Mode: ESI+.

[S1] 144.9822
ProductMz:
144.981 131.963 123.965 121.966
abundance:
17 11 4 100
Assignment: Reads as inorganic or metal-containing ion. Estimated probability 0.80. It comes off at 9.3 min.

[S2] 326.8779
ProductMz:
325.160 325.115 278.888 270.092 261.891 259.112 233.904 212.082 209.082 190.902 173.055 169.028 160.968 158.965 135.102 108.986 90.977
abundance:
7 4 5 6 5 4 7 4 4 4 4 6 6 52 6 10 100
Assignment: Likely salt cluster ion: C2H4O4Cl2F3Na3K+. This scan alone may not settle the call. Estimated probability 0.93. It comes off at 9.3 min.

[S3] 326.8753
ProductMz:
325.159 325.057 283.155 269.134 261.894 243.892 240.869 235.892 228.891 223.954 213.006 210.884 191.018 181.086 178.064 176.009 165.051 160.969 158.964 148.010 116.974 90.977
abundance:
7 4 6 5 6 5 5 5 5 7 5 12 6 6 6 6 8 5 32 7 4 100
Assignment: Likely salt cluster ion: C2H4O4Cl2F3Na3K+. This scan alone may not settle the call. Estimated probability 0.93. It comes off at 9.2 min.

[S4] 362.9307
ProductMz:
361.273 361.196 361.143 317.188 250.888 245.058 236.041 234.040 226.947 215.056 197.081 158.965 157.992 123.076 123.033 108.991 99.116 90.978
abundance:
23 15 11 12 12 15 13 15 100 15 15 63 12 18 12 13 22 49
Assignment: Reads as inorganic or metal-containing ion. This scan alone may not settle the call. Estimated probability 0.62. It comes off at 9.1 min.

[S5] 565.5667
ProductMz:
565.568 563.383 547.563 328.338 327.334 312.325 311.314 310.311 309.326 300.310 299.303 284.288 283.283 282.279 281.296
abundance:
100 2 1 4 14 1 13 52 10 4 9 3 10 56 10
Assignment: [M+H]+ of C36H72N2O2; probably N-[2-(hexadecanoylamino)ethyl]octadecanamide, CCCCCCCCCCCCCCCCCC(=O)NCCNC(=O)CCCCCCCCCCCCCCC or a near isomer. Likely class: Fatty Acyls. This scan alone may not settle the call. Estimated probability 0.73. It comes off at 9.0 min.
Structure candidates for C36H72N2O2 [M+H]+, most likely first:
  N-[2-(hexadecanoylamino)ethyl]octadecanamide, CCCCCCCCCCCCCCCCCC(=O)NCCNC(=O)CCCCCCCCCCCCCCC (0.73)
  other (0.27)
Fragment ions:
  281.296 C18H37N2+
  282.279 C18H36NO+
  309.326 C20H41N2+
  310.311 C20H40NO+
  565.568 C36H73N2O2+ precursor

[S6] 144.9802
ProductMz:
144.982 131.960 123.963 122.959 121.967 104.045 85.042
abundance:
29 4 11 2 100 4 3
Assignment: Reads as inorganic or metal-containing ion. Estimated probability 0.80. It comes off at 9.0 min.

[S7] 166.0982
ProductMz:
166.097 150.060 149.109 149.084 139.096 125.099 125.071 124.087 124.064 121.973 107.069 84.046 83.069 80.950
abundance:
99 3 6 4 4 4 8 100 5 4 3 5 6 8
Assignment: Ion formula probably C8H12N3O+. This scan alone may not settle the call. Estimated probability 0.71. It comes off at 9.2 min.
Fragment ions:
  124.087 C6H10N3+
  125.071 C6H9N2O+
  166.097 C8H12N3O+ precursor

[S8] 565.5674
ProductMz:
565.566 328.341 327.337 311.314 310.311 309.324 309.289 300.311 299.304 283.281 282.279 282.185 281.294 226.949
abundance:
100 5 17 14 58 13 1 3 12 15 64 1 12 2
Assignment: [M+H]+ of C36H72N2O2; probably N-[2-(hexadecanoylamino)ethyl]octadecanamide, CCCCCCCCCCCCCCCCCC(=O)NCCNC(=O)CCCCCCCCCCCCCCC or a near isomer. Estimated probability 0.73. It comes off at 9.0 min.
Structure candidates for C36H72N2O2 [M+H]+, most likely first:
  N-[2-(hexadecanoylamino)ethyl]octadecanamide, CCCCCCCCCCCCCCCCCC(=O)NCCNC(=O)CCCCCCCCCCCCCCC (0.73)
  other (0.27)
Fragment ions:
  281.294 C18H37N2+
  282.279 C18H36NO+
  299.304 C18H39N2O+
  309.324 C20H41N2+
  310.311 C20H40NO+
  327.337 C20H43N2O+
  565.566 C36H73N2O2+ precursor

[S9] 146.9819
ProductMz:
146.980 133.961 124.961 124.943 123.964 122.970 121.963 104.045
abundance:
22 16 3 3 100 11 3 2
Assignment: Reads as inorganic or metal-containing ion. Estimated probability 0.80. It comes off at 9.0 min.

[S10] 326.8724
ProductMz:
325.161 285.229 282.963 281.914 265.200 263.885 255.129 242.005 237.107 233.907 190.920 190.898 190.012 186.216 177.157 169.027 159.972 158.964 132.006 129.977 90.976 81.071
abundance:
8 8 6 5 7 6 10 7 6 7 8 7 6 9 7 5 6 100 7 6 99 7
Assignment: Reads as inorganic or metal-containing ion. Estimated probability 0.80. It comes off at 9.2 min.

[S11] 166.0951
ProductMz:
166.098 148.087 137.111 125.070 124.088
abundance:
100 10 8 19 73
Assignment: Likely formula C8H11N3O ([M+H]+, ion C8H12N3O+). Estimated probability 0.85. It comes off at 8.9 min.
Fragment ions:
  124.088 C6H10N3+
  125.070 C6H9N2O+
  148.087 C8H10N3+
  166.098 C8H12N3O+ precursor

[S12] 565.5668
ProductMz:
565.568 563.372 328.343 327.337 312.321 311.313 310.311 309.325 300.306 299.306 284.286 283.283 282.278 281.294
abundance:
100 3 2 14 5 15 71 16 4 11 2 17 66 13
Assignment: [M+H]+ of C36H72N2O2; probably N-[2-(hexadecanoylamino)ethyl]octadecanamide, CCCCCCCCCCCCCCCCCC(=O)NCCNC(=O)CCCCCCCCCCCCCCC or a near isomer. Estimated probability 0.73. It comes off at 9.0 min.
Structure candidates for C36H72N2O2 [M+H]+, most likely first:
  N-[2-(hexadecanoylamino)ethyl]octadecanamide, CCCCCCCCCCCCCCCCCC(=O)NCCNC(=O)CCCCCCCCCCCCCCC (0.73)
  other (0.27)
Fragment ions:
  281.294 C18H37N2+
  282.278 C18H36NO+
  299.306 C18H39N2O+
  309.325 C20H41N2+
  310.311 C20H40NO+
  327.337 C20H43N2O+
  565.568 C36H73N2O2+ precursor

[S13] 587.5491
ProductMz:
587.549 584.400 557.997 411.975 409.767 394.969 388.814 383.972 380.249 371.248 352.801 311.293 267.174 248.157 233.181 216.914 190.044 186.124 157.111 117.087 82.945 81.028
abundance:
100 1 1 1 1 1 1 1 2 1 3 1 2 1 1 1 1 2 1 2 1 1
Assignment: Composition C36H72N2NaO2+; not identified further. Another ion of the same compound would help confirm this. It comes off at 8.9 min.

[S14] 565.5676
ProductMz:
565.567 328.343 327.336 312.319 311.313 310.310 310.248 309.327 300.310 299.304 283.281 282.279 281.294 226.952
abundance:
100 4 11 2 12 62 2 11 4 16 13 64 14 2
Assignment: [M+H]+ of C36H72N2O2; probably N-[2-(hexadecanoylamino)ethyl]octadecanamide, CCCCCCCCCCCCCCCCCC(=O)NCCNC(=O)CCCCCCCCCCCCCCC or a near isomer. Estimated probability 0.73. It comes off at 9.0 min.
Structure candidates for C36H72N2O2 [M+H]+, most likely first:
  N-[2-(hexadecanoylamino)ethyl]octadecanamide, CCCCCCCCCCCCCCCCCC(=O)NCCNC(=O)CCCCCCCCCCCCCCC (0.73)
  other (0.27)
Fragment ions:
  281.294 C18H37N2+
  282.279 C18H36NO+
  299.304 C18H39N2O+
  309.327 C20H41N2+
  310.310 C20H40NO+
  327.336 C20H43N2O+
  565.567 C36H73N2O2+ precursor

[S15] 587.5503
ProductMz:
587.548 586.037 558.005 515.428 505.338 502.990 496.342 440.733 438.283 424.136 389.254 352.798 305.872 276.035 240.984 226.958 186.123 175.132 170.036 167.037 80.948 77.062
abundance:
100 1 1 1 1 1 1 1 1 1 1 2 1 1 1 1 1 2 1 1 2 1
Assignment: Composition C36H72N2NaO2+; not identified further. Another ion of the same compound would help confirm this. It comes off at 9.0 min.

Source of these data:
MS platform: impact
Run type: blank
Method: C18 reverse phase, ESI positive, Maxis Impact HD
Dataset: Malawi Legume Study
MassIVE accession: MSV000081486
